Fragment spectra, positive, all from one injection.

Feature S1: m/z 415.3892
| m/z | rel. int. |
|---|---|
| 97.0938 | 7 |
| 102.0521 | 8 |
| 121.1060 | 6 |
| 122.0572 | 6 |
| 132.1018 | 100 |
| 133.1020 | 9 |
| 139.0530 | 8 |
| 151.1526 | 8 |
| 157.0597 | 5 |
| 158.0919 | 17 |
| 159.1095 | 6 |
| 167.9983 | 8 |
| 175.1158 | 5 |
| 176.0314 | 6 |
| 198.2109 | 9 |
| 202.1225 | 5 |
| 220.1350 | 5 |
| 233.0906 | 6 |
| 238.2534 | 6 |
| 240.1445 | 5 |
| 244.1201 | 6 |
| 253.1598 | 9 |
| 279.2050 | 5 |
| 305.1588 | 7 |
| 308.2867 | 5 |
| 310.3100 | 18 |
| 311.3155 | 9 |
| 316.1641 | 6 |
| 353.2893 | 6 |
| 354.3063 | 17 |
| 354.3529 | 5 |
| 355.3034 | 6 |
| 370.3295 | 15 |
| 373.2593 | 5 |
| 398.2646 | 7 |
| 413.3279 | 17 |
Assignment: Losses from the precursor: C2H7N to 370.3295. Small ions: 133.1020 C10H13+. No confident formula. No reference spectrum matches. It comes off at 8.1 min.

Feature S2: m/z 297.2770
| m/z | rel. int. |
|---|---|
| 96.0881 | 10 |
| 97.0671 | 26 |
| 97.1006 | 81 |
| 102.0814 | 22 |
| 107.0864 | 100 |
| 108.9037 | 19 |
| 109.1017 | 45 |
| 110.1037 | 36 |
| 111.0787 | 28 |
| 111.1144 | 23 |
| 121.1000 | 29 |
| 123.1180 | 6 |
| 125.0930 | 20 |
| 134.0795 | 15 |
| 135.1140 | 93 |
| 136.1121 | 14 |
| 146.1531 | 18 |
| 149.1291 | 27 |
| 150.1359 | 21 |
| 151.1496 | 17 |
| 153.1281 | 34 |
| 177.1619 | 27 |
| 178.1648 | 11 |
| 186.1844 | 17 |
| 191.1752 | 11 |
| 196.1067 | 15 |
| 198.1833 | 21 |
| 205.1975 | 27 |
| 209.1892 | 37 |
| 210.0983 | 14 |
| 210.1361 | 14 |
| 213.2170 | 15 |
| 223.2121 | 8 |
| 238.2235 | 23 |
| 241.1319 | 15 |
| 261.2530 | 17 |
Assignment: Composition C19H37O2+; not identified further. Much of the strong signal is not assigned to this ion. It comes off at 8.2 min.

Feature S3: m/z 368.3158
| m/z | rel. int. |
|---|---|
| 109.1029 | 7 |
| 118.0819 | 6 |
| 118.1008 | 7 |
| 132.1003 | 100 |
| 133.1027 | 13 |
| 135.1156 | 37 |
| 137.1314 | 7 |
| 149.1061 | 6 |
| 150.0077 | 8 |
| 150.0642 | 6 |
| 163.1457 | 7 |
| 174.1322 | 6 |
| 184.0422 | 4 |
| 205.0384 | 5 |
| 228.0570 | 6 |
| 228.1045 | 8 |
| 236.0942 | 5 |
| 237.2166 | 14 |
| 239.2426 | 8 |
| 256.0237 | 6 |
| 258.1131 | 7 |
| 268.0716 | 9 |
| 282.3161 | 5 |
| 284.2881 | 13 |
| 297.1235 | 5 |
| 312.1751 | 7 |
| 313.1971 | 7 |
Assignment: Composition C22H42NO3+; not identified further. Much of the strong signal is not assigned to this ion. It comes off at 8.3 min.

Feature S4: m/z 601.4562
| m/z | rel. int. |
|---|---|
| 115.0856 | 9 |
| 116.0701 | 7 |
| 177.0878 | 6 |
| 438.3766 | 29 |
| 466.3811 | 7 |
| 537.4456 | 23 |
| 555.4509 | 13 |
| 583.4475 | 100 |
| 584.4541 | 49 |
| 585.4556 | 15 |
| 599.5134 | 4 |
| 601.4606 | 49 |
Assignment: Tentative composition C36H61N2O5+. Estimated probability 0.57. It comes off at 8.5 min.
Fragment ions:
- 601.4606: precursor
- 583.4475: C36H59N2O4+ (H2O lost)
- 555.4509: C35H59N2O3+ (CH2O2 lost)
- 537.4456: C35H57N2O2+ (CH2O2 + H2O lost)
- 177.0878: C6H13N2O4+
- 116.0701: C5H10NO2+
- 115.0856: C5H11N2O+

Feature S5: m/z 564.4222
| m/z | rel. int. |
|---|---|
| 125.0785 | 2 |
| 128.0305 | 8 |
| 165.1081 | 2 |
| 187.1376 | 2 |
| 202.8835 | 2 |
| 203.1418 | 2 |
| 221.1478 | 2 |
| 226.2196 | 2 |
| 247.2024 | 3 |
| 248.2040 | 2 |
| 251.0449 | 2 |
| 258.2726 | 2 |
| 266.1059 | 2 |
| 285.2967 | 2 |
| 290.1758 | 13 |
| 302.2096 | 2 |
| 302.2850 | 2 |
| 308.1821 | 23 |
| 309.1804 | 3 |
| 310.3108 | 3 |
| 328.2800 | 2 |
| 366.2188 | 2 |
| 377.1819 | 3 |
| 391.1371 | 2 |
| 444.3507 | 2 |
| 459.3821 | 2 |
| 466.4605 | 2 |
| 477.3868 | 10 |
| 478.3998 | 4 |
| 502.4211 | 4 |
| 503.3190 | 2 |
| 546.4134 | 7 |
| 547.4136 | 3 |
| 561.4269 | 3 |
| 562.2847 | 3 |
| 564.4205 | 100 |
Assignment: Losses from the precursor: H2O to 546.4134. No confident formula. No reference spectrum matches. It comes off at 8.8 min.

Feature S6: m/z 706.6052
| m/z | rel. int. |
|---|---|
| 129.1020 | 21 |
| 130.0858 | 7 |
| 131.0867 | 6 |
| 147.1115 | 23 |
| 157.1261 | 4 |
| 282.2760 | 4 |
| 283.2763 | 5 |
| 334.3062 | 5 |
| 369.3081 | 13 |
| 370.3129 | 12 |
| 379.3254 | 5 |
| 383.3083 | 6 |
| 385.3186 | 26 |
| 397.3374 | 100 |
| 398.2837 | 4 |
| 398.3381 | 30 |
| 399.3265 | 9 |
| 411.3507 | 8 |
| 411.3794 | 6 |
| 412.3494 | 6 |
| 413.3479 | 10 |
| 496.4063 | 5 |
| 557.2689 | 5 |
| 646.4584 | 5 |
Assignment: Small ions: 147.1115 C6H15N2O2+, 131.0867 C10H11+. No confident formula. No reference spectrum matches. It comes off at 9.1 min.

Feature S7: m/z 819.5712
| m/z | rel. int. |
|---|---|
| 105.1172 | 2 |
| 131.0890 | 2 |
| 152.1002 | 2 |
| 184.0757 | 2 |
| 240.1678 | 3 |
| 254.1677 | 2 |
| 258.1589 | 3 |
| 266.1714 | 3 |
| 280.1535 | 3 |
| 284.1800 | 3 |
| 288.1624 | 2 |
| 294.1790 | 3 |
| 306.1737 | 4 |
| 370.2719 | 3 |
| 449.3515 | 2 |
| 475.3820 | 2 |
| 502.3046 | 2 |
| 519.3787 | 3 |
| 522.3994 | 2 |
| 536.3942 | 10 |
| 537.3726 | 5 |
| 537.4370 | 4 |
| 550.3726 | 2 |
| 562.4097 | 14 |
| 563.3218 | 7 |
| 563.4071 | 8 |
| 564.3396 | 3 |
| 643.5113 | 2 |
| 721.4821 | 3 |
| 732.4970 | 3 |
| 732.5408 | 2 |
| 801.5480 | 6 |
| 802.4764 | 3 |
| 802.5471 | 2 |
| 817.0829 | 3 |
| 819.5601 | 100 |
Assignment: Losses from the precursor: NH3 to 802.5471. No confident formula. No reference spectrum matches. It comes off at 9.1 min.

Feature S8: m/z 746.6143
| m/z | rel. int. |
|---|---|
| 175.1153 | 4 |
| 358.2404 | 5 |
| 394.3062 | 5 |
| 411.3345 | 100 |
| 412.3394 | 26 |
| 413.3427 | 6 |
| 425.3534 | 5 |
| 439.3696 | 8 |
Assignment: Ranked ion formulas (unconfirmed): C41H85N3O6P+ (score 0.13, explains 90%). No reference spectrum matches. It comes off at 9.1 min.

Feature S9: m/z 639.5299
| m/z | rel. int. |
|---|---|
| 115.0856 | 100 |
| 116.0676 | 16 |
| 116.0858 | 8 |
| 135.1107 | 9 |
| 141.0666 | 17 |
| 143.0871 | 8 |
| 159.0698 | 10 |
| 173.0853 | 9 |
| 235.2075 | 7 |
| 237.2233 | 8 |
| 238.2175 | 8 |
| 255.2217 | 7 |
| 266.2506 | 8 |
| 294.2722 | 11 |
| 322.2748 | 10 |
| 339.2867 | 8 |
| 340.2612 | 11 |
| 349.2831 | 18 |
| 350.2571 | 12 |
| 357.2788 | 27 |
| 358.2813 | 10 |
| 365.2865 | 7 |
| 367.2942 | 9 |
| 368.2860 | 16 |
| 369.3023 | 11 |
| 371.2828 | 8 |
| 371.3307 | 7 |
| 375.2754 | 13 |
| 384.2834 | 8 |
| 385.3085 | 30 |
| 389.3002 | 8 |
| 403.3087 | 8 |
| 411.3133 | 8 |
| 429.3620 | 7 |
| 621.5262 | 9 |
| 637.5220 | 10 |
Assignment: Small ions: 115.0856 C5H11N2O+. No confident formula. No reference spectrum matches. It comes off at 9.3 min.

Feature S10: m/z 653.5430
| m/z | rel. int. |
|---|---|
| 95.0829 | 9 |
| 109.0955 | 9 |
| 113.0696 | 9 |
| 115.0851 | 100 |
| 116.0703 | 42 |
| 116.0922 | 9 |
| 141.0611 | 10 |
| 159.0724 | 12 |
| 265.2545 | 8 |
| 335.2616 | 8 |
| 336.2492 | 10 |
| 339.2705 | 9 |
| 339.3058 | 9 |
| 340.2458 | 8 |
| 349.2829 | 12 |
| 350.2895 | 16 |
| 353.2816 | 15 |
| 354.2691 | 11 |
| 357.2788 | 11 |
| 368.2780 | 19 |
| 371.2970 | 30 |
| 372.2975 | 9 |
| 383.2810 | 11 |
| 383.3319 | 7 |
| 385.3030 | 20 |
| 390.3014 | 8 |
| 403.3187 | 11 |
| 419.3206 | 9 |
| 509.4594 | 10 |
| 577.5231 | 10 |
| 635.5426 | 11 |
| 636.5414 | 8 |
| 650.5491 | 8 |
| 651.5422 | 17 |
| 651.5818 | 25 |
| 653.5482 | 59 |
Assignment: Small ions: 116.0703 C5H10NO2+, 115.0851 C5H11N2O+. No confident formula. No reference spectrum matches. It comes off at 9.5 min.

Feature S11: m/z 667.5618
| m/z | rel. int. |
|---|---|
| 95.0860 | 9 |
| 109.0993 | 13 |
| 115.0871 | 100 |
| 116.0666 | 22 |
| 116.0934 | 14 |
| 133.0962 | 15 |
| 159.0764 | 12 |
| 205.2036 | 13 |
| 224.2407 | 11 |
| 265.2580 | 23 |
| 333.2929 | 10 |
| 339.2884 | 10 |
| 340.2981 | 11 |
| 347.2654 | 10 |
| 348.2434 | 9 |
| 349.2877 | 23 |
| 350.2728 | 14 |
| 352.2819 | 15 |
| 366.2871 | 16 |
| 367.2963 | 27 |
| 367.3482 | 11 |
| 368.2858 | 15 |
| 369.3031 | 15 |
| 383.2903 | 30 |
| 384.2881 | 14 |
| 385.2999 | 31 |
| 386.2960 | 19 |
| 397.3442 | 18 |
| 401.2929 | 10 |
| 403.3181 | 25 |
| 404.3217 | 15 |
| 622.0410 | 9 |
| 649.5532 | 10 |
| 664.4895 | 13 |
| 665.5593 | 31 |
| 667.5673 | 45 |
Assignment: Losses from the precursor: H2O to 649.5532. Small ions: 133.0962 C5H13N2O2+, 115.0871 C5H11N2O+, 95.0860 C7H11+. No confident formula. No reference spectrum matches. It comes off at 9.6 min.

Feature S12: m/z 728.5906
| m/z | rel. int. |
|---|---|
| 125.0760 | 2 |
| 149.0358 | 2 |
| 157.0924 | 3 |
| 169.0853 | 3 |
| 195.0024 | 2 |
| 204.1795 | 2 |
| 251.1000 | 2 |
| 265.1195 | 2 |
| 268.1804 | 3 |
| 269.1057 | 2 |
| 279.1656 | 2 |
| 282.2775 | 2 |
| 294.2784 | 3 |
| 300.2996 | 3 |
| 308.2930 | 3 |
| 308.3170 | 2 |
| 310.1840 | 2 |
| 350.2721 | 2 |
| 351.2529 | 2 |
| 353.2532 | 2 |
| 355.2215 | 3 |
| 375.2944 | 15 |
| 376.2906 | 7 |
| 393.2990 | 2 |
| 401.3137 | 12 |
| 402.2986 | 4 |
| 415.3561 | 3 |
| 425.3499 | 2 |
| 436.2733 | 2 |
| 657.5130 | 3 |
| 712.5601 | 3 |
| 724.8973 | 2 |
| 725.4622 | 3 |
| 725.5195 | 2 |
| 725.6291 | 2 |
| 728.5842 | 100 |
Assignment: Ranked ion formulas (unconfirmed): C42H83NO6P+ (score 0.22, explains 83%). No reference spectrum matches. It comes off at 9.6 min.

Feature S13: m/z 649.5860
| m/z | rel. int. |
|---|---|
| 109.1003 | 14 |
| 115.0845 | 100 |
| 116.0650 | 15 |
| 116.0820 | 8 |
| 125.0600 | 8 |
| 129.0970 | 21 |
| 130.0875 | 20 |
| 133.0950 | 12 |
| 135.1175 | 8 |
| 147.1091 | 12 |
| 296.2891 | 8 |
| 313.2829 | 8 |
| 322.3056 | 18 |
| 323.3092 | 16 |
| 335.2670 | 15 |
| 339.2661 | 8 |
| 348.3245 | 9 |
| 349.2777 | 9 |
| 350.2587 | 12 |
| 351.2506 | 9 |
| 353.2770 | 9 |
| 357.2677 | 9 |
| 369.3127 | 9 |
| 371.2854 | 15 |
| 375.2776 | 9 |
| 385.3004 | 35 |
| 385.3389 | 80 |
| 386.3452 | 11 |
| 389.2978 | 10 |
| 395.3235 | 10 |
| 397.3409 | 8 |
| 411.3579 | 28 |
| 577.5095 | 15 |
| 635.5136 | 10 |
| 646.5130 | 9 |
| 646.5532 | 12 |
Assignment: Small ions: 135.1175 C10H15+, 130.0875 C6H12NO2+. No confident formula. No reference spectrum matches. It comes off at 9.7 min.

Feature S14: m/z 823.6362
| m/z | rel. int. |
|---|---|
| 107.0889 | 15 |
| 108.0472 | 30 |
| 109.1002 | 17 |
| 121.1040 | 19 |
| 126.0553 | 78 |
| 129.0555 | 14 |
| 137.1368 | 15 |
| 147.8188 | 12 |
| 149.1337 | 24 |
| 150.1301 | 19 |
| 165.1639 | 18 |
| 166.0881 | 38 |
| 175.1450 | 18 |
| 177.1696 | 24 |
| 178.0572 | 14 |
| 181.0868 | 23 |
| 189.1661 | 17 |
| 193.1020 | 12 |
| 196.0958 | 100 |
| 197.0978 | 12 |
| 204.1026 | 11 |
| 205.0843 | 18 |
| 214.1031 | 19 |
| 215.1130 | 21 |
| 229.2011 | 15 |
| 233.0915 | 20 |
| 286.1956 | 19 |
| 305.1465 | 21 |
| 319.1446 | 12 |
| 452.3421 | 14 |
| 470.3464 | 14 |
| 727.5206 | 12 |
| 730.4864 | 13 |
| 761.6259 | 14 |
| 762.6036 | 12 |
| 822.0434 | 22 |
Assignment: Small ions: 165.1639 C12H21+, 149.1337 C11H17+. No confident formula. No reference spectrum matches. It comes off at 9.8 min.

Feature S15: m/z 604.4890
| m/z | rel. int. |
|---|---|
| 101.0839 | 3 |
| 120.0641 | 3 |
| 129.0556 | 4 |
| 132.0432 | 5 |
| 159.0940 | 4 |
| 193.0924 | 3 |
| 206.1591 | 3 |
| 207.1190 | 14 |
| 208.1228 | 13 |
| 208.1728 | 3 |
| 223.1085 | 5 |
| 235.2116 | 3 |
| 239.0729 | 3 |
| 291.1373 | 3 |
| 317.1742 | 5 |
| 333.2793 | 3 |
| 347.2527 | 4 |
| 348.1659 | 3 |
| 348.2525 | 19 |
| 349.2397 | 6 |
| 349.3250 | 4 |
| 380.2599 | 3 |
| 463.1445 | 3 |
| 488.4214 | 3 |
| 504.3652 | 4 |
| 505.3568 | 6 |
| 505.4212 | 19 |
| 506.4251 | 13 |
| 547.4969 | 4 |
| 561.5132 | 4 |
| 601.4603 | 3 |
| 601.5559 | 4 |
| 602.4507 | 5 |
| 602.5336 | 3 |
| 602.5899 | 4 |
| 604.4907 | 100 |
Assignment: Tentative composition C35H67NNaO5+. This ion alone may not settle the call. It comes off at 9.8 min.

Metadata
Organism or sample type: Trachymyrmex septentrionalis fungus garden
MS platform: maXis
Preparation in this study: Fungus gardens extracted with dichloromethane:methanol 2:1; UltiMate 3000 UPLC, Kinetex C18 1.7 um 50x2.1 mm column, maXis Q-TOF, ESI positive.
Run details: extract: dichloromethane-methanol 2:1; material: fungus garden; method: reverse phase C18, ESI positive, maXis Q-TOF; latitude and longitude as deposited: 34.92 N, 79.35 W
Study: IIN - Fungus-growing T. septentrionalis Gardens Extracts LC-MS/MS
